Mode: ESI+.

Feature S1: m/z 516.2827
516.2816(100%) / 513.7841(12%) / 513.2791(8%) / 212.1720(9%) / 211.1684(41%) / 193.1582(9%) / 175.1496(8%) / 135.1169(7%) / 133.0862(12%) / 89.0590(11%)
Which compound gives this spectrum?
Tentative composition C22H46NO10S+. A better scan would help confirm this. RT 3.3 min.
Possible structures for C22H42O10S [M+NH4]+ (probability): CCCCCCCCCCCCOCCOCCOCCOC(=O)CC(C(=O)O)S(=O)(=O)O 24% | something else 76%
Assigned peaks: 89.0590 C4H9O2+ | 133.0862 C6H13O3+ | 135.1169 C10H15+ | 193.1582 C13H21O+ | 211.1684 C13H23O2+ | 516.2816 C22H46NO10S+ (precursor)
